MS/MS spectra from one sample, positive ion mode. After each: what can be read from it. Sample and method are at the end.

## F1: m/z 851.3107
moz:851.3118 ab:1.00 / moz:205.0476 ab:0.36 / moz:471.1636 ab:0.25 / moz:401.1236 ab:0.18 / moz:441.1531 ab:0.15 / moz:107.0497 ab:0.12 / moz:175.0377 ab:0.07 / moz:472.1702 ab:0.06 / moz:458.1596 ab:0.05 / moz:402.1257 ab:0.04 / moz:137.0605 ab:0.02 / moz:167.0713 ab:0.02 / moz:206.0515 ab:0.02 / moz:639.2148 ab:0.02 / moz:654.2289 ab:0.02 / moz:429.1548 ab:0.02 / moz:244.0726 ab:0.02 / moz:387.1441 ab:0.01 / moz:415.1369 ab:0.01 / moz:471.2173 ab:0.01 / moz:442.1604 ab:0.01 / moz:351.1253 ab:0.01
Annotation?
Main product ions: 471.1636 C23H28NaO9+, 401.1236 C19H22NaO8+, 205.0476 C9H10NaO4+. Tentative composition C42H52NaO17+. Retention time: 685 s.

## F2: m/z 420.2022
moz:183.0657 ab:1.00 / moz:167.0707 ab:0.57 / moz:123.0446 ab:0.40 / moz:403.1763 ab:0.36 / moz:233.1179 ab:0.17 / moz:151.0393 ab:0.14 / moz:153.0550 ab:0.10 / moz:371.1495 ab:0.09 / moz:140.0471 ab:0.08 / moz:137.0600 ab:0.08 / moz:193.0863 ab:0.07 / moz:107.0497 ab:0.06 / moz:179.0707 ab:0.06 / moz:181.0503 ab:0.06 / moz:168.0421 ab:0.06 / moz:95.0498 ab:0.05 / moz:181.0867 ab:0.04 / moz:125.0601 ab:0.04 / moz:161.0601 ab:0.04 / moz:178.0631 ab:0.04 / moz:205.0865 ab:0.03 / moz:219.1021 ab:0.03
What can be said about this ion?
Mass differences fit NH3 to 403.1763. Fragments: 403.1763 C22H27O7+, 183.0657 C9H11O4+, 167.0707 C9H11O3+, 123.0446 C7H7O2+. Ion C22H30NO7+, likely [M+NH4]+ of C22H26O7; structure open. Retention time: 682 s.

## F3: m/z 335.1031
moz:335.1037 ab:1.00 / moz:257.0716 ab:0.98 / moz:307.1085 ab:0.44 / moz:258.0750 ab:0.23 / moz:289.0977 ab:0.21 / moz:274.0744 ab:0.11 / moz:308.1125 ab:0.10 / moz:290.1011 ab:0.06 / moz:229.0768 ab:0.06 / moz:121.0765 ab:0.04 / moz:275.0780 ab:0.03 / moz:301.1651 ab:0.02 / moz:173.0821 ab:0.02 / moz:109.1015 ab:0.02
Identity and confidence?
Mass differences fit CO to 307.1085, CH2O2 to 289.0977. Assigned ions: 307.1085 C18H15N2O3+, 289.0977 C18H13N2O2+, 257.0716 C17H9N2O+. [M+H]+ of C19H14N2O4; best candidate, uncertain: COc1cc(-c2nc(C(=O)O)cc3c2[nH]c2ccccc23)ccc1O. Class: Harmala alkaloids. Retention time: 682 s.
Candidates for C19H14N2O4 [M+H]+, with the chance of each: COc1cc(-c2nc(C(=O)O)cc3c2[nH]c2ccccc23)ccc1O 0.60 | not listed 0.40

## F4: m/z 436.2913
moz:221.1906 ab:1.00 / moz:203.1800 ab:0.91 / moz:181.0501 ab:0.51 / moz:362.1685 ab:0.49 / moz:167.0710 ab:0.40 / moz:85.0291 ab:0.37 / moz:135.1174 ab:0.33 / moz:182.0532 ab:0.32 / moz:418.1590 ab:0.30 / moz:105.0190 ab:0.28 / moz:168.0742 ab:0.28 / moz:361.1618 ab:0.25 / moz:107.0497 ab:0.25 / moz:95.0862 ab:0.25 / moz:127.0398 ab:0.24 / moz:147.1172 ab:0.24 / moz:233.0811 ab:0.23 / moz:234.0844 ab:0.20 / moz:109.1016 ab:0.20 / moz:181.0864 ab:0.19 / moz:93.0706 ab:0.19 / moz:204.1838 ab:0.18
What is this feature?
Ion C21H42NO8+, likely [M+NH4]+ of C21H38O8; structure open. This scan alone may not settle the call. Retention time: 681 s.

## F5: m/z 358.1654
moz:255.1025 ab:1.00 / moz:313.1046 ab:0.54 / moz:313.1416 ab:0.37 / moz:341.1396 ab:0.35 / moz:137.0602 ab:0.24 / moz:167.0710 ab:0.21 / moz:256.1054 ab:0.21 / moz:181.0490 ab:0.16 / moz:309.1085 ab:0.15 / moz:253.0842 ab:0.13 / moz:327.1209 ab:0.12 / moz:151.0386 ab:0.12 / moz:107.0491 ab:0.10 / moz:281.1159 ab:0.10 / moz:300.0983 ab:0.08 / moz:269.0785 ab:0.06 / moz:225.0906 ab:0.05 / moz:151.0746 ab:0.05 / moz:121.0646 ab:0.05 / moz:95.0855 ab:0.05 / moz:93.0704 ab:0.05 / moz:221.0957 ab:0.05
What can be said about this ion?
Mass differences fit NH3 to 341.1396. Peaks explained: 341.1396 C20H21O5+, 255.1025 C16H15O3+, 167.0710 C9H11O3+, 137.0602 C8H9O2+. Tentative composition C20H24NO5+. Retention time: 682 s.

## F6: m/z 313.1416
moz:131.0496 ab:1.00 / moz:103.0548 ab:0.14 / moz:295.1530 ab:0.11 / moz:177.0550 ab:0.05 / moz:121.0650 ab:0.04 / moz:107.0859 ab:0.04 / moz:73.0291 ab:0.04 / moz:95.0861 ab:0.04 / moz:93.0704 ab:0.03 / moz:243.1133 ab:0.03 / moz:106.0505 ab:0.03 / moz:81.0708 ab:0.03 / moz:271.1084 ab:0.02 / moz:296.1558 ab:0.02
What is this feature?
Fragments: 177.0550 C10H9O3+, 131.0496 C9H7O+, 103.0548 C8H7+. Ion C17H22NaO4+, likely [M+Na]+ of C17H22O4; structure open. Retention time: 683 s.

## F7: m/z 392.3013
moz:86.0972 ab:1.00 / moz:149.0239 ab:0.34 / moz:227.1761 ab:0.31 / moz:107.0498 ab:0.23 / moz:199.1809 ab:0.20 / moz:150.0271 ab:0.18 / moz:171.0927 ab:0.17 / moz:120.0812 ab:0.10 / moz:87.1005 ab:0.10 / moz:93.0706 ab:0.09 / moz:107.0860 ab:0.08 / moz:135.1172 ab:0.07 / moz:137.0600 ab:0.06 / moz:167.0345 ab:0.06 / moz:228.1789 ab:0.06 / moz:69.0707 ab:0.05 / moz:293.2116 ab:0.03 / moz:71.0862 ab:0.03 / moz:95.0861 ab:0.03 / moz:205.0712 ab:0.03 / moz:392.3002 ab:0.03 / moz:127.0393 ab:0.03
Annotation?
Low-mass fragments fit 171.0927 C11H11N2+, 135.1172 C10H15+, 120.0812 C8H10N+, 107.0860 C8H11+, 107.0498 C7H7O+, 93.0706 C7H9+, 86.0972 C5H12N+. Retention time: 686 s.

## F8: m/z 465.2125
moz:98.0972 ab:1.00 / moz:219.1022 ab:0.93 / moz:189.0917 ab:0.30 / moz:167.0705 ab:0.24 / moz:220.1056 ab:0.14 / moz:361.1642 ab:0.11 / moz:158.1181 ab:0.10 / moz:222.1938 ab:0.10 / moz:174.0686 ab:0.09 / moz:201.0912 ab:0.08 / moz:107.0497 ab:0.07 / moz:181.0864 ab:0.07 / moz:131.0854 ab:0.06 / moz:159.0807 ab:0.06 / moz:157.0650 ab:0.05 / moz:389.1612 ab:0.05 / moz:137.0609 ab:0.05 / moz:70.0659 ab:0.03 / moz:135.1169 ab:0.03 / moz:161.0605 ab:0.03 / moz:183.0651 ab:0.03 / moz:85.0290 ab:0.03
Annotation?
Main product ions: 219.1022 C13H15O3+, 201.0912 C13H13O2+, 189.0917 C12H13O2+, 181.0864 C10H13O3+, 167.0705 C9H11O3+, 107.0497 C7H7O+. Ion C24H33O9+, likely [M+H]+ of C24H32O9; structure open. Retention time: 685 s.

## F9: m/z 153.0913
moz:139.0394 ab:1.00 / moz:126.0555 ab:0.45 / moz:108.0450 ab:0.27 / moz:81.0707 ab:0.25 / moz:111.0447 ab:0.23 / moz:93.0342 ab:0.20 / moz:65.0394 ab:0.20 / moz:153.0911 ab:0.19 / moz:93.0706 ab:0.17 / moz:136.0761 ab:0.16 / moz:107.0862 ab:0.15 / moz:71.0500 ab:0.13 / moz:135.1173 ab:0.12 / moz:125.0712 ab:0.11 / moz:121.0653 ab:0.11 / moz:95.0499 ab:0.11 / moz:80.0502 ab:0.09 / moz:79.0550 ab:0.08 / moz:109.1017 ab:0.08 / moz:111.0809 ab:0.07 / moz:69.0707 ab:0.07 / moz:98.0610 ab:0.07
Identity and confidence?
Mass differences fit CH4O to 121.0653, C3H6 to 111.0447, CH2O2 to 107.0862, C2H4O2 to 93.0706. Main product ions: 111.0447 C6H7O2+, 81.0707 C6H9+. Ion formula C9H13O2+; adduct and structure open. Much of the strong signal is not assigned to this ion. Retention time: 686 s.

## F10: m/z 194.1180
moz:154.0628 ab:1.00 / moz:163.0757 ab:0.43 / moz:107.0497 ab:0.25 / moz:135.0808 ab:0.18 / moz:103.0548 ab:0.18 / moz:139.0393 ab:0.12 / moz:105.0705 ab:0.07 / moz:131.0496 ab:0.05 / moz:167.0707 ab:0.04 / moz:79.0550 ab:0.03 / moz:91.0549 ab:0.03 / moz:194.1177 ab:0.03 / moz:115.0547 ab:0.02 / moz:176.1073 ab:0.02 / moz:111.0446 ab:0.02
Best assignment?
Mass differences fit CH5N to 163.0757, C3H9NO2 to 103.0548. Ion formula C11H16NO2+; adduct and structure open. Much of the strong signal is not assigned to this ion. Retention time: 686 s.

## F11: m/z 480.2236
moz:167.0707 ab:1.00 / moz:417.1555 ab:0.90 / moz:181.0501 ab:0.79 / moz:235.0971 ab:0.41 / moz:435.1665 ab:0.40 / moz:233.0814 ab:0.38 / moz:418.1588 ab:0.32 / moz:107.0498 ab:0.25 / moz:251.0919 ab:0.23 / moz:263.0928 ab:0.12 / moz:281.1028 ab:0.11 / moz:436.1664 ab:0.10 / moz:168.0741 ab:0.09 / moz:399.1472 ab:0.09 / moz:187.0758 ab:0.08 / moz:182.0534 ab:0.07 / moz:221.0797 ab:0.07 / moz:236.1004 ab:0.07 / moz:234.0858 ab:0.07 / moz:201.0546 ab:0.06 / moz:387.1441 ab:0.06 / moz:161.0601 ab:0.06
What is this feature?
Mass differences fit C2H7N to 435.1665. Fragment formulas: 417.1555 C22H25O8+, 167.0707 C9H11O3+. Ion C24H34NO9+, likely [M+NH4]+ of C24H30O9; structure open. Retention time: 685 s.

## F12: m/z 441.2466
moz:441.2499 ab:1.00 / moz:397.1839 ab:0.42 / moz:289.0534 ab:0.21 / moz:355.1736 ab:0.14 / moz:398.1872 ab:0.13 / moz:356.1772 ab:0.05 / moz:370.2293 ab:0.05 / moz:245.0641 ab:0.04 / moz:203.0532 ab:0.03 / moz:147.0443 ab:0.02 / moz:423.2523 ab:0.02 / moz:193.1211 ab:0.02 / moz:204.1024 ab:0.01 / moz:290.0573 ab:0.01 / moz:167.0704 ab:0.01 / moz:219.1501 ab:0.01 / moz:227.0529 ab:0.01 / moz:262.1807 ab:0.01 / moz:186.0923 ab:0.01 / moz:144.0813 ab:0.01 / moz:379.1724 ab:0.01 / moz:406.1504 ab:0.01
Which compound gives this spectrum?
Ion formula C21H38NaO8+; adduct and structure open. This scan alone may not settle the call. Retention time: 682 s.

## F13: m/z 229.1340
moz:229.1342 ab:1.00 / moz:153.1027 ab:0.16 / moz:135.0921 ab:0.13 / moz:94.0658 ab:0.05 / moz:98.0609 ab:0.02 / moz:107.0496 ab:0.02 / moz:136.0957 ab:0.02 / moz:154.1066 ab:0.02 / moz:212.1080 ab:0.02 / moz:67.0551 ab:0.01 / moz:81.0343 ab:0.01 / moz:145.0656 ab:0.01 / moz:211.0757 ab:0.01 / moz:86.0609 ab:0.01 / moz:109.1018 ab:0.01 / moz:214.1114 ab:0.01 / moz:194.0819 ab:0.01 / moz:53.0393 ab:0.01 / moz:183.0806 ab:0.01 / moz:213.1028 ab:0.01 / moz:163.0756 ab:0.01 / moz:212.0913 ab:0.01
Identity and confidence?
Main product ions: 212.1080 C14H14NO+, 153.1027 C8H13N2O+, 135.0921 C8H11N2+, 107.0496 C7H7O+, 98.0609 C5H8NO+, 94.0658 C6H8N+. [M+H]+ of C14H16N2O; best candidate, uncertain: Bacillipyrazine A, Cc1nc(C)c(Cc2ccc(O)cc2)nc1C. Retention time: 681 s.
Candidates for C14H16N2O [M+H]+, with the chance of each: Bacillipyrazine A, Cc1nc(C)c(Cc2ccc(O)cc2)nc1C 0.67 | not listed 0.33

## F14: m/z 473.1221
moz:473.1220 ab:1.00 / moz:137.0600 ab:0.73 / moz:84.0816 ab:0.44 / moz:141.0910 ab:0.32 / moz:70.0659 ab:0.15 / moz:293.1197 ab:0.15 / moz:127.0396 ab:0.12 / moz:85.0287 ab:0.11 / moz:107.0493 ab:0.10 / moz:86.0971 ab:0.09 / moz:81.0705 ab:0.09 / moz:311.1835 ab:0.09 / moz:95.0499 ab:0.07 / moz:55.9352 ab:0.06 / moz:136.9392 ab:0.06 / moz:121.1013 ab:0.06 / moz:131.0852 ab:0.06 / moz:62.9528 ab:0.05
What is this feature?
Low-mass fragments fit 127.0396 C6H7O3+, 107.0493 C7H7O+, 95.0499 C6H7O+, 86.0971 C5H12N+, 85.0287 C4H5O2+, 84.0816 C5H10N+, 81.0705 C6H9+, 70.0659 C4H8N+. Retention time: 687 s.

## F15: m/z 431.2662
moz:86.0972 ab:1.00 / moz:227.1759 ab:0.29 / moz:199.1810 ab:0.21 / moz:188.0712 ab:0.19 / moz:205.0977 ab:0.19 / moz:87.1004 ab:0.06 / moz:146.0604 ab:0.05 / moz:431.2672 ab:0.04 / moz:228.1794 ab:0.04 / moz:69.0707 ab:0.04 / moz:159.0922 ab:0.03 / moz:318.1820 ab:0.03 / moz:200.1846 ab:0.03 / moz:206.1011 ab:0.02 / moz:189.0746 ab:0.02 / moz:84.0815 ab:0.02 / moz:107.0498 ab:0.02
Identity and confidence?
Main product ions: 227.1759 C12H23N2O2+, 199.1810 C11H23N2O+, 86.0972 C5H12N+. Ion C23H35N4O4+, likely [M+H]+ of C23H34N4O4; structure open. Class: Polypeptides. Retention time: 682 s.
Candidates for C23H34N4O4 [M+H]+, with the chance of each: CC(C)CC(N)C(=O)NC(CC(C)C)C(=O)NC(Cc1c[nH]c2ccccc12)C(=O)O 0.17 | CCC(C)C(N)C(=O)NC(CC(C)C)C(=O)NC(Cc1c[nH]c2ccccc12)C(=O)O 0.12 | CCC(C)C(NC(=O)C(N)CC(C)C)C(=O)NC(Cc1c[nH]c2ccccc12)C(=O)O 0.10 | CCC(C)C(N)C(=O)NC(C(=O)NC(Cc1c[nH]c2ccccc12)C(=O)O)C(C)CC 0.08 | not listed 0.53

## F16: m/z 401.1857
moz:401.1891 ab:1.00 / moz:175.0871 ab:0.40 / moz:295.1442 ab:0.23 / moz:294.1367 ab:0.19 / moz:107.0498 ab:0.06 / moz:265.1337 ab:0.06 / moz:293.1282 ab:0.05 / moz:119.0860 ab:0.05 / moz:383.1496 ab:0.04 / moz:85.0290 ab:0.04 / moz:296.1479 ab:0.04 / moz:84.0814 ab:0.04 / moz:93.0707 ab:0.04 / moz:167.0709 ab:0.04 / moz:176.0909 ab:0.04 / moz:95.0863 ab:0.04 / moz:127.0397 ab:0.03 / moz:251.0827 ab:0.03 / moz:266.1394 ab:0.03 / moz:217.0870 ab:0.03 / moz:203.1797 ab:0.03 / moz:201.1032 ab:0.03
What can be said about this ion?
Low-mass fragments fit 127.0397 C6H7O3+, 119.0860 C9H11+, 107.0498 C7H7O+, 95.0863 C7H11+, 93.0707 C7H9+, 85.0290 C4H5O2+, 84.0814 C5H10N+. Formula candidates: C17H29N4O5S+ (score 0.16, explains 84%). Retention time: 682 s.

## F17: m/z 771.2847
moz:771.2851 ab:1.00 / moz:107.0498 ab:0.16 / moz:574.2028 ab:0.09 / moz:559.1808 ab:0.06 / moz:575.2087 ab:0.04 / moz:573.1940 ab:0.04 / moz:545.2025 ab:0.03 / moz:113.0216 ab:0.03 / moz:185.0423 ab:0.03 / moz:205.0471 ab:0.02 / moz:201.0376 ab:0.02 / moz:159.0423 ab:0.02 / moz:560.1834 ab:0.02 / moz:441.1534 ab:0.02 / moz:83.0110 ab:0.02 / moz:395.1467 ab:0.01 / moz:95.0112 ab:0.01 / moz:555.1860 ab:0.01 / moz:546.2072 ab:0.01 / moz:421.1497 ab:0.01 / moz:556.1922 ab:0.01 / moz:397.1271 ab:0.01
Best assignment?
Fragment formulas: 559.1808 C26H32NaO12+, 545.2025 C26H34NaO11+, 205.0471 C9H10NaO4+, 185.0423 C6H10NaO5+, 113.0216 C3H6NaO3+, 107.0498 C7H7O+. Tentative composition C37H48NaO16+. Retention time: 681 s.

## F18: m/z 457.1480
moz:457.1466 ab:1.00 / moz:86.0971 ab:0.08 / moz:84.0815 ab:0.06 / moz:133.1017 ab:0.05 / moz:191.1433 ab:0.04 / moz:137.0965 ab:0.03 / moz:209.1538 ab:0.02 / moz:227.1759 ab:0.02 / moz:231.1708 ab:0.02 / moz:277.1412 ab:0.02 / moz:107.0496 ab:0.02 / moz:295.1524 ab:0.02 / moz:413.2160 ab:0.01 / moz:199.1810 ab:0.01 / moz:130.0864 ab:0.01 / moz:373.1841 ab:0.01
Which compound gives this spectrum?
Low-mass fragments fit 137.0965 C9H13O+, 133.1017 C10H13+, 107.0496 C7H7O+, 86.0971 C5H12N+, 84.0815 C5H10N+. Retention time: 685 s.

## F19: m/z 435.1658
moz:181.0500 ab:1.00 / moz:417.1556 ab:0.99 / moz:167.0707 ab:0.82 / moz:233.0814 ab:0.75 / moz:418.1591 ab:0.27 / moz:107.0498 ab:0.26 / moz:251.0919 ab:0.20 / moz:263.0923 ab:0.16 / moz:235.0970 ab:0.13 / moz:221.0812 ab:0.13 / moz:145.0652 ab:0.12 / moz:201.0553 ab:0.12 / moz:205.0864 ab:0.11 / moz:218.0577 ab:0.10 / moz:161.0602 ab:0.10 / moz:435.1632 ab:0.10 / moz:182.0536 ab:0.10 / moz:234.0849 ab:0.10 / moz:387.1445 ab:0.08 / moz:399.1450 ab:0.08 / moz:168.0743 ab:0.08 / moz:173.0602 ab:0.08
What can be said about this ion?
Mass differences fit H2O to 417.1556. Tentatively Ciwujiatone, COc1cc(C(=O)C2COC(c3cc(OC)c(O)c(OC)c3)C2CO)cc(OC)c1O or a related isomer (C22H26O9, [M+H]+). Class: Furanoid lignans. Retention time: 684 s.
Candidates for C22H26O9 [M+H]+, with the chance of each: Ciwujiatone, COc1cc(C(=O)C2COC(c3cc(OC)c(O)c(OC)c3)C2CO)cc(OC)c1O 0.44 | COc1cc(C2OCC3C2COC3(O)c2cc(OC)c(O)c(OC)c2)cc(OC)c1O (in silico) 0.03 | not listed 0.53

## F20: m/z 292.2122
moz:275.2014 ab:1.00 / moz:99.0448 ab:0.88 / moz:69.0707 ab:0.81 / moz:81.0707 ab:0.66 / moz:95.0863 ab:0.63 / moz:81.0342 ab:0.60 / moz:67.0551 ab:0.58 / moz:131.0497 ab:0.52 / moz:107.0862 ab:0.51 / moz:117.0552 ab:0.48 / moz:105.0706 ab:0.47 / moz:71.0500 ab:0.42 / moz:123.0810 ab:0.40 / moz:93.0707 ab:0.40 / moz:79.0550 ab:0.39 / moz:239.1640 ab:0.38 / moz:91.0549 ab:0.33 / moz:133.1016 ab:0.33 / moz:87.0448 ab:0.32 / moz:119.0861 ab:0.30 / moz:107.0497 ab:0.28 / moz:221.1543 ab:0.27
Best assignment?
Ion formula C14H30NO5+; adduct and structure open. This scan alone may not settle the call. Retention time: 681 s.

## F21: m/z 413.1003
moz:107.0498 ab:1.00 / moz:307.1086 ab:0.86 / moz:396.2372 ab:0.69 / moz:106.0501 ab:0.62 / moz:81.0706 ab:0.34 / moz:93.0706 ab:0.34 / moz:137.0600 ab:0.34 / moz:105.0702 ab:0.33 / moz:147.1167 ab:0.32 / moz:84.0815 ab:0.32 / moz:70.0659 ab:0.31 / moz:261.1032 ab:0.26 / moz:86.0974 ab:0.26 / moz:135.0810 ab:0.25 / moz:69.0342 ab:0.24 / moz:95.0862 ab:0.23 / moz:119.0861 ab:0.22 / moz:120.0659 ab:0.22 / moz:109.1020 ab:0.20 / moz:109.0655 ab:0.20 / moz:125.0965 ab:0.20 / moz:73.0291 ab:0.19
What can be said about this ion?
Low-mass fragments fit 135.0810 C9H11O+, 107.0498 C7H7O+, 106.0501 C3H8NO3+, 105.0702 C8H9+, 93.0706 C7H9+, 84.0815 C5H10N+, 81.0706 C6H9+, 69.0342 C4H5O+. Retention time: 684 s.

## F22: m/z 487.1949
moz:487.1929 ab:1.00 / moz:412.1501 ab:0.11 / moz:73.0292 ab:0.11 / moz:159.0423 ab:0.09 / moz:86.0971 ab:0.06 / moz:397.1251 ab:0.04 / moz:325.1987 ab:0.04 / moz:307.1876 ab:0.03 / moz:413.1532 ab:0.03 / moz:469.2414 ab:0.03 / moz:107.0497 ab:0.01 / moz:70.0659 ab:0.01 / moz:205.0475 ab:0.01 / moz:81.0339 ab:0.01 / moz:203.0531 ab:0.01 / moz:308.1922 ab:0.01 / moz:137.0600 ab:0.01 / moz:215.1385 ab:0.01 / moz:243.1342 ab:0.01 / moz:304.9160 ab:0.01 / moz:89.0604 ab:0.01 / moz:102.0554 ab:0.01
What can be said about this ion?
Low-mass fragments fit 107.0497 C7H7O+, 102.0554 C4H8NO2+, 89.0604 C4H9O2+, 86.0971 C5H12N+, 81.0339 C5H5O+, 73.0292 C3H5O2+, 70.0659 C4H8N+. Retention time: 684 s.

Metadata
Organism or sample type: Cyrtopodium glutiniferum
Mass spectrometer: Q Exactive Plus
Study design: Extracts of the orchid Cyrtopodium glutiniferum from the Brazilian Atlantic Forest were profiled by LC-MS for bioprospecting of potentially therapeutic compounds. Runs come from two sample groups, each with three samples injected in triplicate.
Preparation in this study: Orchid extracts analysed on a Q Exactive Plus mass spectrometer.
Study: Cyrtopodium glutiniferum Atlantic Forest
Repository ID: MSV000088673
